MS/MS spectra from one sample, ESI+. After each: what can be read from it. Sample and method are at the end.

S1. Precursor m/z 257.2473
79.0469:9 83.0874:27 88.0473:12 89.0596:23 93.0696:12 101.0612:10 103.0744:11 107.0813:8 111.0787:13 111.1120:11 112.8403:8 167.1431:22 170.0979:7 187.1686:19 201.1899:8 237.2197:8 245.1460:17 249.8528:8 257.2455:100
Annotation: Ion C16H33O2+, likely [M+H]+ of C16H32O2; structure open. RT 605 s.

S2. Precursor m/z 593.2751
117.0895:2 365.1448:2 374.1507:2 405.2203:3[C30H29O+ (loss of C5H8N4O4)] 419.2134:3[C29H27N2O+ (loss of C6H10N2O4)] 431.1872:5 432.2192:2 433.2442:5 445.1981:6 446.2006:3 447.2174:6[C29H27N4O+ (loss of C6H10O4)] 448.2211:3 459.2273:3 459.2742:2 460.2220:4 461.2287:9 462.2365:2[C27H32N3O4+ (loss of C8H5NO)] 473.1942:2[C30H25N4O2+ (loss of C5H12O3)] 473.2380:3[C29H33N2O4+ (loss of C6H4N2O)] 489.2796:2 491.2392:3 492.2672:3[C32H34N3O2+ (loss of C3H3NO3)] 505.2132:5 533.2651:13 534.2496:10 550.6591:2 575.2679:2[C35H35N4O4+ (loss of H2O)] 593.2748:100[C35H37N4O5+ precursor]
Annotation: Tentative composition C35H37N4O5+. Likely class: Tetrapyrroles and derivatives. Estimated probability 0.61. RT 600 s.

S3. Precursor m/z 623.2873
237.0621:9[C9H9N4O4+] 269.1044:8 295.1133:8[C22H15O+] 352.9479:8 392.0384:8 393.1722:8[C25H21N4O+] 418.1716:8 421.2419:8 447.1725:9 457.2394:9 461.2045:15[C27H29N2O5+ (loss of C9H10N2O)] 462.1963:10[C33H24N3+ (loss of C3H15NO6)] 464.2310:11[C30H30N3O2+ (loss of C6H9NO4)] 475.2194:18 477.2227:9[C29H33O6+ (loss of C7H6N4)] 485.1743:9[C33H25O4+ (loss of C3H14N4O2)] 486.2179:9[C32H28N3O2+ (loss of C4H11NO4)] 504.2730:7 531.2433:30[C31H35N2O6+ (loss of C5H4N2)] 541.2698:8[C33H37N2O5+ (loss of C3H2N2O)] 550.2476:19 551.2837:8 559.2349:25[C34H31N4O4+ (loss of C2H8O2)] 560.2294:15 594.2530:11[C35H36N3O6+ (loss of CH3N)] 605.2703:11[C36H37N4O5+ (loss of H2O)] 605.3131:19 623.2842:100[C36H39N4O6+ precursor]
Annotation: Tentative composition C36H39N4O6+. This scan alone may not settle the call. Estimated probability 0.79. RT 605 s.

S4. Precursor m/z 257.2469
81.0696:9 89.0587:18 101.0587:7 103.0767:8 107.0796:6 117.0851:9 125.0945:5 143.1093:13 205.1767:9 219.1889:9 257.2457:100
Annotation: Ion C16H33O2+, likely [M+H]+ of C16H32O2; structure open. RT 608 s.

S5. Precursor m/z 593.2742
327.2251:3 340.2063:3[C25H26N+] 389.1736:4 417.1676:4 418.2351:3 430.2157:3[C31H28NO+ (loss of C4H9N3O4)] 431.1802:7 433.1979:4 434.2511:3 444.2256:4[C27H30N3O3+ (loss of C8H7NO2)] 445.2122:3 446.1973:4 448.2192:7[C26H30N3O4+ (loss of C9H7NO)] 457.2035:3 459.1637:3[C25H23N4O5+ (loss of C10H14)] 459.2486:6 460.2273:8[C32H30NO2+ (loss of C3H7N3O3)] 461.2412:5[C28H33N2O4+ (loss of C7H4N2O)] 490.2542:3 503.2464:3[C32H31N4O2+ (loss of C3H6O3)] 518.2303:5[C34H32NO4+ (loss of CH5N3O)] 533.2535:13[C33H33N4O3+ (loss of C2H4O2)] 534.2444:5 575.2551:2 590.3805:7 590.8856:3 591.2546:18 593.2769:100[C35H37N4O5+ precursor]
Annotation: Tentative composition C35H37N4O5+. This scan alone may not settle the call. Estimated probability 0.81. RT 595 s.

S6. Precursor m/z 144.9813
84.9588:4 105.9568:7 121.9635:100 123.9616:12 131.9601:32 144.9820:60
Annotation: Likely inorganic or metal-containing ion. Estimated probability 0.80. RT 598 s.

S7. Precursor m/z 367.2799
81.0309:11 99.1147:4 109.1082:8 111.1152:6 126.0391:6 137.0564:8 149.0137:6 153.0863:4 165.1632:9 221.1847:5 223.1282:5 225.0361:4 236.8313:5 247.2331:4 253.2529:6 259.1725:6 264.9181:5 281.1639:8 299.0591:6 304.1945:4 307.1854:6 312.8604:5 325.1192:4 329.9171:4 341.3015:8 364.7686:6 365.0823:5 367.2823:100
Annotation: Low-mass fragments fit 165.1632 C12H21+, 111.1152 C8H15+. No formula scored well. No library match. RT 594 s.

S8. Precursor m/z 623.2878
95.0851:7[C7H11+] 392.9849:7 434.2236:8 448.1938:7 448.2186:7[C26H30N3O4+ (loss of C10H9NO2)] 449.2041:7[C26H29N2O5+ (loss of C10H10N2O)] 451.1996:8 459.2091:11[C31H27N2O2+ (loss of C5H12N2O4)] 461.1889:18 476.2149:9[C27H30N3O5+ (loss of C9H9NO)] 477.1793:7 477.2147:8 478.2322:14 480.2179:7[C31H30NO4+ (loss of C5H9N3O2)] 486.2326:7 489.2387:9 499.2084:13[C31H31O6+ (loss of C5H8N4)] 503.2389:8 504.2585:9 532.2473:8 549.2726:11 550.2565:23[C35H36NO5+ (loss of CH3N3O)] 551.2132:8[C33H31N2O6+ (loss of C3H8N2)] 551.2591:30[C33H35N4O4+ (loss of C3H4O2)] 559.2311:16[C34H31N4O4+ (loss of C2H8O2)] 560.2090:8 605.2785:12[C36H37N4O5+ (loss of H2O)] 623.2864:100[C36H39N4O6+ precursor]
Annotation: Tentative composition C36H39N4O6+. This scan alone may not settle the call. Estimated probability 0.76. RT 581 s.

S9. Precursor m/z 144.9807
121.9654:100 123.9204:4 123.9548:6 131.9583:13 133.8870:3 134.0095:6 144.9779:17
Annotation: Tentative composition C2H7ClO3P+. This scan alone may not settle the call. Much of the strong signal is not assigned to this ion. RT 593 s.

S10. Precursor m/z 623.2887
220.9967:9 272.1275:12[C16H18NO3+] 351.1559:9 387.1911:10 392.2303:9[C24H30N3O2+] 415.1868:12 457.2493:9 461.1110:9 461.1893:13 462.1992:16[C26H28N3O5+ (loss of C10H11NO)] 462.2417:9[C32H32NO2+ (loss of C4H7N3O4)] 474.1989:9 475.2158:19[C35H27N2+ (loss of CH12N2O6)] 477.2195:26 478.2260:13[C34H28N3+ (loss of C2H11NO6)] 489.2184:19 494.2604:10 503.2520:20[C30H35N2O5+ (loss of C6H4N2O)] 513.2267:12 531.2383:22[C33H31N4O3+ (loss of C3H8O3)] 550.2548:12[C35H36NO5+ (loss of CH3N3O)] 551.0931:10 551.2635:21[C33H35N4O4+ (loss of C3H4O2)] 559.2426:20 560.2394:12 605.2723:19[C36H37N4O5+ (loss of H2O)] 605.2987:16 623.2814:100[C36H39N4O6+ precursor]
Annotation: Tentative composition C36H39N4O6+. This scan alone may not settle the call. Estimated probability 0.76. RT 602 s.
Possible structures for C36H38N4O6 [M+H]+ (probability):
- 0.09 COC(=O)CCC1=C(C)c2cc3[nH]c(cc4[nH]c(cc5nc(cc1n2)C(CCC(=O)OC)=C5C)c(C1CO1)c4C)c(C1CO1)c3C
- 0.08 COC(=O)CCc1c(C)c2cc3nc(cc4nc(cc5[nH]c(cc1[nH]2)c(CCC(=O)OC)c5C)C(CC=O)=C4C)C(CC=O)=C3C
- 0.83 none of these

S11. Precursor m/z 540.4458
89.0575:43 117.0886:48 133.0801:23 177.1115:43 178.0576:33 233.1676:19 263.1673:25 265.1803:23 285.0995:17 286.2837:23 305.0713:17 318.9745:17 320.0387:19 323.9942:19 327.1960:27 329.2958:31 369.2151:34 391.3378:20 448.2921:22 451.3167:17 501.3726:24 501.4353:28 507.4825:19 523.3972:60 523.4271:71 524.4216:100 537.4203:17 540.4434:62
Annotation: Composition C28H62NO8+; not identified further. This scan alone may not settle the call. Much of the strong signal is not assigned to this ion. RT 575 s.

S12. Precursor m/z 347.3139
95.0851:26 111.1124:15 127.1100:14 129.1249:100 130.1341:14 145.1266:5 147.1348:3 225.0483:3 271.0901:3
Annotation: Low-mass fragments fit 130.1341 C6H16N3+, 95.0851 C7H11+. No formula scored well. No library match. RT 606 s.

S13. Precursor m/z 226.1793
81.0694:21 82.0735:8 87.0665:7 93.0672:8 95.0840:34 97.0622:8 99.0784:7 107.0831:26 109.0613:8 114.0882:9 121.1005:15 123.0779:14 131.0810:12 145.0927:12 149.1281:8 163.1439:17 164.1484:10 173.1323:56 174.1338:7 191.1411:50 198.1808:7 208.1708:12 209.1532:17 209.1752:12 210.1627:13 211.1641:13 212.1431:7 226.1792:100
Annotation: Composition C13H24NO2+; not identified further. This scan alone may not settle the call. RT 602 s.

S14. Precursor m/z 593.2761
115.0729:3 117.0900:4[C6H13O2+] 389.1813:3[C19H25N4O5+] 404.2030:3 405.2048:4 411.1341:3[C25H19N2O4+ (loss of C10H18N2O)] 416.1687:5 417.1692:3 417.2008:4 418.1763:4 431.1866:4 432.1976:5[C30H26NO2+ (loss of C5H11N3O3)] 444.1924:4 445.2045:13[C29H25N4O+ (loss of C6H12O4)] 446.2149:7 447.2172:7[C29H27N4O+ (loss of C6H10O4)] 448.2487:3 460.2209:14[C27H30N3O4+ (loss of C8H7NO)] 461.2334:10[C30H29N4O+ (loss of C5H8O4)] 462.2242:4 488.2351:4[C32H30N3O2+ (loss of C3H7NO3)] 505.2218:9[C31H29N4O3+ (loss of C4H8O2)] 506.2172:6 506.2594:4 519.2461:3 533.2527:29[C33H33N4O3+ (loss of C2H4O2)] 534.2568:17 593.2786:100[C35H37N4O5+ precursor]
Annotation: Tentative composition C35H37N4O5+. Estimated probability 0.83. RT 611 s.

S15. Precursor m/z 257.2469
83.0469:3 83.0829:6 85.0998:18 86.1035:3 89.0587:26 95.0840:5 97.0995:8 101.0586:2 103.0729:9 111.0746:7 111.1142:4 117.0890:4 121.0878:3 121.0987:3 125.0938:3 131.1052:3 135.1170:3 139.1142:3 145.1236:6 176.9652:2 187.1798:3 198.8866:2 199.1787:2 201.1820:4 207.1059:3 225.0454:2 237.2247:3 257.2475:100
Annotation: Composition C16H33O2+; not identified further. RT 607 s.

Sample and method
Organism or sample type: Citrus sinensis
MS platform: maXis 4G
Material: leaf
Strain: Valencia orange
Extract: ethanol
Data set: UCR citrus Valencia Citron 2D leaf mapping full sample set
